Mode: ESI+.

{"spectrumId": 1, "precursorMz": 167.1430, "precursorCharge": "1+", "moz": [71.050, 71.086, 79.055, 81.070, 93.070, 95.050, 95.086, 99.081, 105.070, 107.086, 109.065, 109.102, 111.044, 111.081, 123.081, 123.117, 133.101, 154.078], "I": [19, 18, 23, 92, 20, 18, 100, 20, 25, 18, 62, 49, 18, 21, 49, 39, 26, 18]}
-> Losses from the precursor: C4H8 to 111.081, C5H8 to 99.081. Low-mass fragments fit 123.117 C9H15+, 123.081 C8H11O+, 111.081 C7H11O+, 109.102 C8H13+, 109.065 C7H9O+, 107.086 C8H11+, 99.081 C6H11O+, 95.086 C7H11+, 95.050 C6H7O+, 93.070 C7H9+, 79.055 C6H7+. No formula scored well. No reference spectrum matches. It comes off at 646 s.

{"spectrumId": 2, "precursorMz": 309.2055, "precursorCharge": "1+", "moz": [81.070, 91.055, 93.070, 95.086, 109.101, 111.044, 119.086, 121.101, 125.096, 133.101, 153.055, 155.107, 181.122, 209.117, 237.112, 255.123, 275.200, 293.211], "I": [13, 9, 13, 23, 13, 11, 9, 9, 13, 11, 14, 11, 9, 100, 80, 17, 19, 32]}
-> Ion formula probably C18H29O4+. This scan alone may not settle the call. It comes off at 657 s.
Peak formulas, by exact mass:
81.070 = C6H9+
91.055 = C7H7+
93.070 = C7H9+
95.086 = C7H11+
109.101 = C8H13+
111.044 = C6H7O2+
119.086 = C9H11+
121.101 = C9H13+
125.096 = C8H13O+
133.101 = C10H13+
153.055 = C8H9O3+
155.107 = C9H15O2+
181.122 = C11H17O2+
209.117 = C12H17O3+
237.112 = C13H17O4+ (loss of C5H12)

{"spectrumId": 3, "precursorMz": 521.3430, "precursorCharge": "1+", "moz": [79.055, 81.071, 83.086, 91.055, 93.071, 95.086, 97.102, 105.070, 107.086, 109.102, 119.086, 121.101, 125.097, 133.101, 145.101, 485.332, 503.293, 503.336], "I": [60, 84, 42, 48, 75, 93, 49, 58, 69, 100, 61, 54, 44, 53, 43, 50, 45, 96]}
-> Low-mass fragments fit 145.101 C11H13+, 133.101 C10H13+, 125.097 C8H13O+, 121.101 C9H13+, 119.086 C9H11+, 109.102 C8H13+, 107.086 C8H11+, 105.070 C8H9+, 97.102 C7H13+, 95.086 C7H11+, 91.055 C7H7+. No formula scored well. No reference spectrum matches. It comes off at 661 s.

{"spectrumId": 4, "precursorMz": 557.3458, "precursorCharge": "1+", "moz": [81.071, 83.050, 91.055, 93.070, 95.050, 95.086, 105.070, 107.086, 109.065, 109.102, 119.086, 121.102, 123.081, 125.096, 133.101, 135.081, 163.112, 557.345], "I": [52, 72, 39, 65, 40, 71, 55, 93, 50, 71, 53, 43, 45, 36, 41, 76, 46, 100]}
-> Low-mass fragments fit 163.112 C11H15O+, 135.081 C9H11O+, 133.101 C10H13+, 125.096 C8H13O+, 123.081 C8H11O+, 121.102 C9H13+, 119.086 C9H11+, 109.102 C8H13+, 109.065 C7H9O+, 107.086 C8H11+, 105.070 C8H9+, 95.086 C7H11+, 95.050 C6H7O+, 93.070 C7H9+. No formula scored well. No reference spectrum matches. It comes off at 661 s.

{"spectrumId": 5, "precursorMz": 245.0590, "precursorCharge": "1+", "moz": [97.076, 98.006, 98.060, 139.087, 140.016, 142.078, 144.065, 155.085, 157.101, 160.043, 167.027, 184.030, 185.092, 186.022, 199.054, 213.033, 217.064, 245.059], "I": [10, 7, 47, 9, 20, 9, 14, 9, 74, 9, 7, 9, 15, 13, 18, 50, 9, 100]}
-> Ion formula probably C9H13N2O4S+. It comes off at 657 s.
Peak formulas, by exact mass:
97.076 = C5H9N2+
98.006 = C4H4NS+
98.060 = C5H8NO+
139.087 = C7H11N2O+
140.016 = C6H6NOS+
144.065 = C6H10NO3+
160.043 = C6H10NO2S+ (loss of C3H3NO2)
167.027 = C7H7N2OS+ (loss of C2H6O3)
184.030 = C7H8N2O2S+•
185.092 = C8H13N2O3+ (loss of COS)
186.022 = C7H8NO3S+ (loss of C2H5NO)
199.054 = C8H11N2O2S+ (loss of CH2O2)
213.033 = C8H9N2O3S+ (loss of CH4O)
217.064 = C8H13N2O3S+ (loss of CO)
245.059 = precursor

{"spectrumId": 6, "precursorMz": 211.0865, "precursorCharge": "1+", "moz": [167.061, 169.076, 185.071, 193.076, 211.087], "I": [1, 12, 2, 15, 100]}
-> Likely 1-acetyl beta carboline, CC(=O)c1nccc2c1[nH]c1ccccc12 (C13H10N2O, [M+H]+). It comes off at 653 s.
Peak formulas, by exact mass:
167.061 = C11H7N2+ (loss of C2H4O)
169.076 = C11H9N2+ (loss of C2H2O)
185.071 = C11H9N2O+ (loss of C2H2)
193.076 = C13H9N2+ (loss of H2O)
211.087 = precursor
Possible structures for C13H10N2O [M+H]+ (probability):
1-acetyl beta carboline, CC(=O)c1nccc2c1[nH]c1ccccc12 (0.74)
1-(9H-pyrido[3,4-b]indol-4-yl)ethanone, CC(=O)c1cncc2[nH]c3ccccc3c12 (0.05)
other (0.21)

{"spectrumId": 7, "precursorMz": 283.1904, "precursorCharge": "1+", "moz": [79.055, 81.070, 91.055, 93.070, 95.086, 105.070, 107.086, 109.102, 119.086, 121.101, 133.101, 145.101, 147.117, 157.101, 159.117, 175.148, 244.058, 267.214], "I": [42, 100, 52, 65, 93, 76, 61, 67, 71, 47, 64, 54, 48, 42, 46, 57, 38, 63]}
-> Low-mass fragments fit 147.117 C11H15+, 133.101 C10H13+, 121.101 C9H13+, 119.086 C9H11+, 109.102 C8H13+, 107.086 C8H11+, 105.070 C8H9+, 95.086 C7H11+, 93.070 C7H9+, 91.055 C7H7+. No formula scored well. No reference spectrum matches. It comes off at 645 s.

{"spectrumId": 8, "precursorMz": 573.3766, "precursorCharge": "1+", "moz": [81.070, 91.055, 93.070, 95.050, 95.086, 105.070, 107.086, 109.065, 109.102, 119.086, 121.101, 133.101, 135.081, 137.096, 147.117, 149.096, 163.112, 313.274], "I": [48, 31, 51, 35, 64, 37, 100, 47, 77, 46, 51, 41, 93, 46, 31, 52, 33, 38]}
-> Low-mass fragments fit 163.112 C11H15O+, 149.096 C10H13O+, 147.117 C11H15+, 137.096 C9H13O+, 135.081 C9H11O+, 133.101 C10H13+, 121.101 C9H13+, 119.086 C9H11+, 109.102 C8H13+, 109.065 C7H9O+, 107.086 C8H11+, 105.070 C8H9+, 95.086 C7H11+, 95.050 C6H7O+, 93.070 C7H9+, 91.055 C7H7+. No formula scored well. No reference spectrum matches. It comes off at 651 s.

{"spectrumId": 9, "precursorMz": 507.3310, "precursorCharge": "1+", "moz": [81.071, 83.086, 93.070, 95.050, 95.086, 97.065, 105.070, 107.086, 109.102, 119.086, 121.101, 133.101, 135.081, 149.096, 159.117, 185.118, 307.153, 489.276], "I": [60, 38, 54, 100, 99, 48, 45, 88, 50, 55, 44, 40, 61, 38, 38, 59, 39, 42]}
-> Tentative formulas, best first: C29H47O7+ 0.66. Top candidate: [M+H]+ of C29H46O7. If C29H47O7+: fragment formulas: 185.118 C10H17O3+, 159.117 C12H15+, 149.096 C10H13O+, 135.081 C9H11O+, 133.101 C10H13+, 121.101 C9H13+, 119.086 C9H11+, 109.102 C8H13+, 107.086 C8H11+, 105.070 C8H9+, 97.065 C6H9O+, 95.086 C7H11+, 95.050 C6H7O+, 93.070 C7H9+, 83.086 C6H11+, 81.071 C6H9+. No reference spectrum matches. It comes off at 644 s.

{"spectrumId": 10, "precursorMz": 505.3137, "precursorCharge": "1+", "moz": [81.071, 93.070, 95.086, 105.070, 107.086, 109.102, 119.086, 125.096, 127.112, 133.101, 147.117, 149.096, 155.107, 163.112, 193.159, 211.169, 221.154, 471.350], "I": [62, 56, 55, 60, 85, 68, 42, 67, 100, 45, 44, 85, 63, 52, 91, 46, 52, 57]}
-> Low-mass fragments fit 163.112 C11H15O+, 155.107 C9H15O2+, 149.096 C10H13O+, 147.117 C11H15+, 133.101 C10H13+, 127.112 C8H15O+, 125.096 C8H13O+, 119.086 C9H11+, 109.102 C8H13+, 107.086 C8H11+, 105.070 C8H9+, 95.086 C7H11+, 93.070 C7H9+. No formula scored well. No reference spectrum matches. It comes off at 649 s.

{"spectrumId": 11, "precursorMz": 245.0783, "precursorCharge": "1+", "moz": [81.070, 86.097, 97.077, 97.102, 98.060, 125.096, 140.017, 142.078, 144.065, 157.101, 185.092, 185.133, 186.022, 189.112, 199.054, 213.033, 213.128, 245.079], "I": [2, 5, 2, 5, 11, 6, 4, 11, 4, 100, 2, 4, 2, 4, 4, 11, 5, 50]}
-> Low-mass fragments fit 125.096 C8H13O+, 98.060 C5H8NO+. No formula scored well. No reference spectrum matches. It comes off at 652 s.

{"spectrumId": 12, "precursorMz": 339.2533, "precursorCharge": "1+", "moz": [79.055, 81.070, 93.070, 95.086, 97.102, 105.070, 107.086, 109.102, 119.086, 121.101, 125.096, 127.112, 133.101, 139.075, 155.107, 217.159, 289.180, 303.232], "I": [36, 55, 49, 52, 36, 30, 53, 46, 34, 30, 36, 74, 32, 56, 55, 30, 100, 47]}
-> Ion C20H35O4+, likely [M+H]+ of C20H34O4; structure open. It comes off at 642 s.
Peak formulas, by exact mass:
79.055 = C6H7+
81.070 = C6H9+
93.070 = C7H9+
95.086 = C7H11+
97.102 = C7H13+
105.070 = C8H9+
107.086 = C8H11+
109.102 = C8H13+
119.086 = C9H11+
121.101 = C9H13+
125.096 = C8H13O+
127.112 = C8H15O+
133.101 = C10H13+
139.075 = C8H11O2+
155.107 = C9H15O2+
303.232 = C20H31O2+ (loss of 2 H2O)

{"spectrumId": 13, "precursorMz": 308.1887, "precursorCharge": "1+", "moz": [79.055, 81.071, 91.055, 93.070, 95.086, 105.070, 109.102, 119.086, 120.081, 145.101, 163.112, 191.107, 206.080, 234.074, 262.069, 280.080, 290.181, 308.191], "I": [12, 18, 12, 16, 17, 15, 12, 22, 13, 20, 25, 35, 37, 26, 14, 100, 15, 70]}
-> Low-mass fragments fit 145.101 C11H13+, 120.081 C8H10N+, 119.086 C9H11+, 109.102 C8H13+, 105.070 C8H9+, 95.086 C7H11+, 93.070 C7H9+. No formula scored well. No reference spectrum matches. It comes off at 661 s.

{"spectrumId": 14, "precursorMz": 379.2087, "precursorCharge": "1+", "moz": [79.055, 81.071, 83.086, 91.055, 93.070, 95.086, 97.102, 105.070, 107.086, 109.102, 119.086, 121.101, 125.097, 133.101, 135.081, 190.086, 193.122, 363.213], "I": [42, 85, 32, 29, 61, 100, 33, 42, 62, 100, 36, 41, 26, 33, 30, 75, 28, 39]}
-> Low-mass fragments fit 135.081 C9H11O+, 133.101 C10H13+, 125.097 C8H13O+, 121.101 C9H13+, 119.086 C9H11+, 109.102 C8H13+, 107.086 C8H11+, 105.070 C8H9+, 97.102 C7H13+, 95.086 C7H11+, 93.070 C7H9+, 91.055 C7H7+. No formula scored well. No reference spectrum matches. It comes off at 648 s.

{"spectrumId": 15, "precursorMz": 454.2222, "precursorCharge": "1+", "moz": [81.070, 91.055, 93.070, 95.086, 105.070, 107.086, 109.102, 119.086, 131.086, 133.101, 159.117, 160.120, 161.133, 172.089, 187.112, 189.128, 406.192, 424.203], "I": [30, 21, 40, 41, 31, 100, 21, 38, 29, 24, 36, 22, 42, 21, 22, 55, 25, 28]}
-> Composition C26H32NO6+; not identified further. This scan alone may not settle the call. It comes off at 651 s.
Peak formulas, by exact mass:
81.070 = C6H9+
91.055 = C7H7+
93.070 = C7H9+
95.086 = C7H11+
105.070 = C8H9+
107.086 = C8H11+
109.102 = C8H13+
119.086 = C9H11+
131.086 = C10H11+
133.101 = C10H13+
159.117 = C12H15+
161.133 = C12H17+
172.089 = C12H12O+•
187.112 = C13H15O+
189.128 = C13H17O+

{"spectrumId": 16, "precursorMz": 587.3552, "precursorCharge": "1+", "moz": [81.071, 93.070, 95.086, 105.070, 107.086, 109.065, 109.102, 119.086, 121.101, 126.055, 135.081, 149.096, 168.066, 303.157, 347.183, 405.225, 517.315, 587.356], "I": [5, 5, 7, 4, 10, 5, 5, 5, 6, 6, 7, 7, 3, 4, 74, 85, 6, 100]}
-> Low-mass fragments fit 149.096 C10H13O+, 135.081 C9H11O+, 126.055 C6H8NO2+, 121.101 C9H13+, 119.086 C9H11+, 109.102 C8H13+, 109.065 C7H9O+, 107.086 C8H11+, 95.086 C7H11+, 93.070 C7H9+. No formula scored well. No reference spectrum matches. It comes off at 658 s.

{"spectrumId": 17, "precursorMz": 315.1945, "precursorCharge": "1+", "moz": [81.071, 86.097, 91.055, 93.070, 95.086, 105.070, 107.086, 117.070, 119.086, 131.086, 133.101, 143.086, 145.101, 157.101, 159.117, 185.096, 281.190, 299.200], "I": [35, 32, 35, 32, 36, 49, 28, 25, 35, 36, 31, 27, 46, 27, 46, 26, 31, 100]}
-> Low-mass fragments fit 159.117 C12H15+, 157.101 C12H13+, 145.101 C11H13+, 143.086 C11H11+, 133.101 C10H13+, 131.086 C10H11+, 119.086 C9H11+, 117.070 C9H9+, 107.086 C8H11+, 105.070 C8H9+, 95.086 C7H11+, 93.070 C7H9+, 91.055 C7H7+, 86.097 C5H12N+. No formula scored well. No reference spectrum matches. It comes off at 650 s.

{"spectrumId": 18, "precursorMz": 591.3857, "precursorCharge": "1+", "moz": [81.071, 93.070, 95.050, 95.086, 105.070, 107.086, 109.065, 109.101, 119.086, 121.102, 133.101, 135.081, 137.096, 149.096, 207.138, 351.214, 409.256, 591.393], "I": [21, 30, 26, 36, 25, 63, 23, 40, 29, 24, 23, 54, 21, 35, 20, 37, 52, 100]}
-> Low-mass fragments fit 149.096 C10H13O+, 137.096 C9H13O+, 135.081 C9H11O+, 133.101 C10H13+, 121.102 C9H13+, 119.086 C9H11+, 109.101 C8H13+, 109.065 C7H9O+, 107.086 C8H11+, 105.070 C8H9+, 95.086 C7H11+, 95.050 C6H7O+, 93.070 C7H9+. No formula scored well. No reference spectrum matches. It comes off at 652 s.

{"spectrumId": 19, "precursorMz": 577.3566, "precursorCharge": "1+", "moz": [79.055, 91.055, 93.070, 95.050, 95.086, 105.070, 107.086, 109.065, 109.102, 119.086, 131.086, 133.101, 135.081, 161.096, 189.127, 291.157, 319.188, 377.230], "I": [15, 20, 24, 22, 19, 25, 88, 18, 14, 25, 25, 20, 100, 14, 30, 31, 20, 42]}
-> Low-mass fragments fit 135.081 C9H11O+, 133.101 C10H13+, 131.086 C10H11+, 119.086 C9H11+, 109.102 C8H13+, 109.065 C7H9O+, 107.086 C8H11+, 105.070 C8H9+, 95.086 C7H11+, 95.050 C6H7O+, 93.070 C7H9+, 91.055 C7H7+. Tentative formulas, best first: C28H50N4NaO7+ 0.15. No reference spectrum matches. It comes off at 656 s.

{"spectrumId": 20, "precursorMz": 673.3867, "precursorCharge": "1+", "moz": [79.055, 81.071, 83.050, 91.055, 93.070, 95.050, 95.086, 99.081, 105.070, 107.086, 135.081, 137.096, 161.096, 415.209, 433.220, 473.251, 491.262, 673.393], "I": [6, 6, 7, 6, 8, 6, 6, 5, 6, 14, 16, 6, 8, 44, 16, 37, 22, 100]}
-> Low-mass fragments fit 137.096 C9H13O+, 135.081 C9H11O+, 107.086 C8H11+, 105.070 C8H9+, 99.081 C6H11O+, 95.086 C7H11+, 95.050 C6H7O+, 93.070 C7H9+. No formula scored well. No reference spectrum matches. It comes off at 659 s.

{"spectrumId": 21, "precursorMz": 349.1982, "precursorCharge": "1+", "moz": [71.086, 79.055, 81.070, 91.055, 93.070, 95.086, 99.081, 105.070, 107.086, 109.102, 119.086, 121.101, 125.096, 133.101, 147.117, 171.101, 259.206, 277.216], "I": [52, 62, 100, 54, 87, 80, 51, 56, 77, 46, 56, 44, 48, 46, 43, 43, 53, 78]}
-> Low-mass fragments fit 147.117 C11H15+, 133.101 C10H13+, 125.096 C8H13O+, 121.101 C9H13+, 119.086 C9H11+, 109.102 C8H13+, 107.086 C8H11+, 105.070 C8H9+, 99.081 C6H11O+, 95.086 C7H11+, 93.070 C7H9+, 91.055 C7H7+. No formula scored well. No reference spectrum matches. It comes off at 643 s.

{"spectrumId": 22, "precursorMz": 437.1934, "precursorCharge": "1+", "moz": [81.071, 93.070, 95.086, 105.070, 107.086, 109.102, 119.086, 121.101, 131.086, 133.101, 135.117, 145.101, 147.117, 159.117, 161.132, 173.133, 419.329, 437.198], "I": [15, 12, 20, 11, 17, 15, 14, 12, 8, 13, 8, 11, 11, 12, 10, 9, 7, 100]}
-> Low-mass fragments fit 173.133 C13H17+, 161.132 C12H17+, 159.117 C12H15+, 147.117 C11H15+, 145.101 C11H13+, 135.117 C10H15+, 133.101 C10H13+, 131.086 C10H11+, 121.101 C9H13+, 119.086 C9H11+, 109.102 C8H13+, 107.086 C8H11+, 105.070 C8H9+, 95.086 C7H11+, 93.070 C7H9+. Tentative formulas, best first: C19H34O9P+ 0.26; C24H30NaO6+ 0.10. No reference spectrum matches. It comes off at 656 s.

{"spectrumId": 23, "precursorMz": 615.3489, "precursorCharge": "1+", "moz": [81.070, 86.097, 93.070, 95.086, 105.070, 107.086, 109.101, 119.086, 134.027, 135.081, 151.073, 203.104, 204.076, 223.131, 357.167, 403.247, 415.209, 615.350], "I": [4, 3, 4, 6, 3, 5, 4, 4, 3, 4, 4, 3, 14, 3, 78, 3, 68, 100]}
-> Ion C33H52NaO9+, likely [M+Na]+ of C33H52O9; structure open. It comes off at 644 s.
Peak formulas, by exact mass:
81.070 = C6H9+
93.070 = C7H9+
95.086 = C7H11+
107.086 = C8H11+
109.101 = C8H13+
119.086 = C9H11+
135.081 = C9H11O+
151.073 = C7H12NaO2+
204.076 = C10H13NaO3+•
357.167 = C19H26NaO5+
415.209 = C22H32NaO6+
615.350 = precursor

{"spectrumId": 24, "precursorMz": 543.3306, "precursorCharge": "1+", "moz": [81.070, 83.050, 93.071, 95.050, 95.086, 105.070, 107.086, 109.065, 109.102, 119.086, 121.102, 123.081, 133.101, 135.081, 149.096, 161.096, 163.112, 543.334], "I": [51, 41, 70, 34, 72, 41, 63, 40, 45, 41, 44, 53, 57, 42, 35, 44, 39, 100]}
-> Low-mass fragments fit 163.112 C11H15O+, 149.096 C10H13O+, 135.081 C9H11O+, 133.101 C10H13+, 123.081 C8H11O+, 121.102 C9H13+, 119.086 C9H11+, 109.102 C8H13+, 109.065 C7H9O+, 107.086 C8H11+, 105.070 C8H9+, 95.086 C7H11+, 95.050 C6H7O+, 81.070 C6H9+. No formula scored well. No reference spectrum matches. It comes off at 657 s.

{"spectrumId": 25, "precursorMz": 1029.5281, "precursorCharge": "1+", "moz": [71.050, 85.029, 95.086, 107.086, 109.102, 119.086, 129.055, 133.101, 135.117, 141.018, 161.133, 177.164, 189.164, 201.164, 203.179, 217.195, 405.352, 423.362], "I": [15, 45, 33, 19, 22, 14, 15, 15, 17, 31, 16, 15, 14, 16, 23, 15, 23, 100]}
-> Likely Pisumsaponin I, CC1OC(OC2C(OC3C(OC4CCC5(C)C(CCC6(C)C5CC=C5C7CC(C)(C)CC(OC(=O)CC(=O)O)C7(C)CCC56C)C4(C)CO)OC(C(=O)O)C(O)C3O)OC(CO)C(O)C2O)C(O)C(O)C1O or a close isomer (C51H80O21, [M+H]+). It comes off at 648 s.
Peak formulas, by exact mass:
71.050 = C4H7O+
85.029 = C4H5O2+
95.086 = C7H11+
107.086 = C8H11+
109.102 = C8H13+
119.086 = C9H11+
129.055 = C6H9O3+
133.101 = C10H13+
135.117 = C10H15+
141.018 = C6H5O4+
161.133 = C12H17+
177.164 = C13H21+
189.164 = C14H21+
201.164 = C15H21+
203.179 = C15H23+
217.195 = C16H25+
405.352 = C30H45+
423.362 = C30H47O+
Possible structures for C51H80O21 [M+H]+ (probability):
Pisumsaponin I, CC1OC(OC2C(OC3C(OC4CCC5(C)C(CCC6(C)C5CC=C5C7CC(C)(C)CC(OC(=O)CC(=O)O)C7(C)CCC56C)C4(C)CO)OC(C(=O)O)C(O)C3O)OC(CO)C(O)C2O)C(O)C(O)C1O (0.10)
other (0.90)

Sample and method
Species: Streptomyces clavuligerus
Strain: ATCC 27064
Genotype: wild type
Data set: Streptomyces clavuligerus Lab
